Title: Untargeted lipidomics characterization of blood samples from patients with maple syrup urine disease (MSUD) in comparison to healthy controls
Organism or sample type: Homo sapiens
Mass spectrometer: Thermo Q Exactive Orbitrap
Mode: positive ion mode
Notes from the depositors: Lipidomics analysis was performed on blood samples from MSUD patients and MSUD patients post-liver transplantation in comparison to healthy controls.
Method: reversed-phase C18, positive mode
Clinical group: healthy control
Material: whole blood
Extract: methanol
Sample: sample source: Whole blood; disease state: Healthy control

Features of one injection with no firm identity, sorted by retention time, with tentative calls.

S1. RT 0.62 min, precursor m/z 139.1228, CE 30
strong (>30%): 139.1230 [C8H15N2+ (precursor)]
weak (<5%): 110.0844 83.0611 [C4H7N2+] 109.0764 [C6H9N2+] 58.0747
What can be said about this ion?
C8H15N2+; most likely C8H14N2 as [M+H]+. No structure assigned.

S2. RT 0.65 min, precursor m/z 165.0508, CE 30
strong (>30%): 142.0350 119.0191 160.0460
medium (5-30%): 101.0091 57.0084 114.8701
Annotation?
Likely magnesium adduct ion: MgC6H9N2O2+. A better scan would help confirm this.

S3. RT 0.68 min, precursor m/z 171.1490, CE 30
strong (>30%): 171.1492 [C9H19N2O+ (precursor)] 89.0716 [C3H9N2O+]
medium (5-30%): 72.0452 [C3H6NO+] 83.0861 [C6H11+]
weak (<5%): 111.0809 [C7H11O+]
What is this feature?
C9H19N2O+; most likely C9H18N2O as [M+H]+. No structure assigned.
Ranked candidates for C9H18N2O [M+H]+: 0.28 3-Cyclohexyl-1,1-dimethylurea, CN(C)C(=O)NC1CCCCC1; 0.72 other

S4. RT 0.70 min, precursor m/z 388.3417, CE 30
strong (>30%): 129.0547 [C6H9O3+] 147.0649
medium (5-30%): 101.0602 [C5H9O2+] 256.8771 52.9993
Identity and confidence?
[M+NH4]+ of C22H42O4; a weak lead is 6-hexadecan-7-yloxy-6-oxohexanoic acid, CCCCCCCCCC(CCCCCC)OC(=O)CCCCC(=O)O or something close to it. Likely class: Fatty Acyls.
Ranked candidates for C22H42O4 [M+NH4]+: 0.30 Di(2-ethylhexyl) adipate, CCCCC(CC)COC(=O)CCCCC(=O)OCC(CC)CCCC; 0.15 Dioctyl adipate, CCCCCCCCOC(=O)CCCCC(=O)OCCCCCCCC; 0.05 6-hexadecan-8-yloxy-6-oxohexanoic acid, CCCCCCCCC(CCCCCCC)OC(=O)CCCCC(=O)O; 0.04 6-hexadecan-7-yloxy-6-oxohexanoic acid, CCCCCCCCCC(CCCCCC)OC(=O)CCCCC(=O)O; 0.46 other

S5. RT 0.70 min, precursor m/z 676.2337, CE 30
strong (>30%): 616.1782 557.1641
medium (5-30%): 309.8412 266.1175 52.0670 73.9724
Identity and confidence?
Formula candidates: C31H38N3O14+ (70% of fragment height). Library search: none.

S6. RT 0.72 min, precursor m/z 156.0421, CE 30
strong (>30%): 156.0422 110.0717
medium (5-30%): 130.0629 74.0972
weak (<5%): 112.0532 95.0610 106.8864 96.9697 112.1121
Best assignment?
No confident formula. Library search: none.

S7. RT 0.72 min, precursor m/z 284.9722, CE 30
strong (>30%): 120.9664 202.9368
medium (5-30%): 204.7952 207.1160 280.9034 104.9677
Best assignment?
Likely inorganic or metal-containing ion.

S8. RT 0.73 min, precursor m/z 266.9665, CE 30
strong (>30%): 168.9897 [C3H6O6P+] 140.9950 [C2H6O5P+] 98.9848 [H4O4P+]
medium (5-30%): 155.0477 219.0207 50.9347
Which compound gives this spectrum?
Tentatively 2,3-Bisphosphoglyceric acid, O=C(O)C(COP(=O)(O)O)OP(=O)(O)O (C3H8O10P2, [M+H]+). Likely class: Organic phosphonic acids and derivatives.
Ranked candidates for C3H8O10P2 [M+H]+: 0.65 2,3-Bisphosphoglyceric acid, O=C(O)C(COP(=O)(O)O)OP(=O)(O)O; 0.09 1,3-Bisphosphoglyceric acid, O=C(OP(=O)(O)O)C(O)COP(=O)(O)O; 0.03 (1,2-dihydroxy-3-oxo-3-phosphonooxypropyl)phosphonic acid, O=C(OP(=O)(O)O)C(O)C(O)P(=O)(O)O; 0.23 other

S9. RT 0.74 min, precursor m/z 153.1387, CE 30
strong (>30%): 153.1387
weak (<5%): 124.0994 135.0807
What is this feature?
Ion formula probably C9H17N2+. A better scan would help confirm this.

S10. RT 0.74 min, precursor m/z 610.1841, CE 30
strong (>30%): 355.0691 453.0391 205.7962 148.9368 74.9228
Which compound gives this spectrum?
Likely siloxane background ion. A better scan would help confirm this.

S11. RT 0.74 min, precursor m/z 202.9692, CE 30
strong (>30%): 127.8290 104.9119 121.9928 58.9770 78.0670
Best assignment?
Likely inorganic or metal-containing ion.

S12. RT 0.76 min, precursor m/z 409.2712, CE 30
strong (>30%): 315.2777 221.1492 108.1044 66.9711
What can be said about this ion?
The ion is C22H42KO4+. This ion alone may not settle the call. Some main peaks are unassigned, so the spectrum may be mixed.

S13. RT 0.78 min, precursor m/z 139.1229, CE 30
strong (>30%): 139.1230 [C8H15N2+ (precursor)]
medium (5-30%): 110.0841
weak (<5%): 83.0609 [C4H7N2+] 102.9113 129.9957 58.9842 51.0694
What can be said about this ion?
The ion is C8H15N2+. Likely class: Azoles.
Ranked candidates for C8H15N2 [M]+: 0.30 C4mim, CCCCn1cc[n+](C)c1; 0.70 other

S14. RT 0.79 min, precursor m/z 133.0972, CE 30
strong (>30%): 70.0661 [C4H8N+] 116.0710 [C5H10NO2+]
medium (5-30%): 87.1004 105.0703
weak (<5%): 86.0971 99.0218
Annotation?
Likely Ornithine, NCCCC(N)C(=O)O (C5H12N2O2, [M+H]+). Likely class: Carboxylic acids and derivatives.
Ranked candidates for C5H12N2O2 [M+H]+: 0.81 Ornithine, NCCCC(N)C(=O)O; 0.19 other

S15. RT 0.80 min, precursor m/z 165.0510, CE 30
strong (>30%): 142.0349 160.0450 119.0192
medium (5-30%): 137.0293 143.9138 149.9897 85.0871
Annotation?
Likely magnesium adduct ion: MgC6H9N2O2+.

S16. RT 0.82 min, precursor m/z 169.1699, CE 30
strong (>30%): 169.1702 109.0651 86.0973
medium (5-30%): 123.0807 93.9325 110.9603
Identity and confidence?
Ion formula probably C10H21N2+. The spectrum may be mixed.

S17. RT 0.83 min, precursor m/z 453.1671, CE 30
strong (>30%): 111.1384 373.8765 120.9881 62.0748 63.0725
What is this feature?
Ion formula probably C24H30KO6+. This ion alone may not settle the call. Some main peaks are unassigned, so the spectrum may be mixed.

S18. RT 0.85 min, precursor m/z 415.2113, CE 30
strong (>30%): 119.0858 [C9H11+]
medium (5-30%): 116.8714 101.1229 106.9837 58.9873
Annotation?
Ion formula probably C24H31O6+.
Ranked candidates for C24H32O7 [M+H-H2O]+: 0.30 Schizandrin, COc1cc2c(c(OC)c1OC)-c1c(cc(OC)c(OC)c1OC)CC(C)(O)C(C)C2; 0.70 other

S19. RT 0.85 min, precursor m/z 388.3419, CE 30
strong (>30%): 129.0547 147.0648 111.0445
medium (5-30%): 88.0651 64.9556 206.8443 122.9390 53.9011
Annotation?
C22H46NO4+; most likely C22H42O4 as [M+NH4]+. No structure assigned.
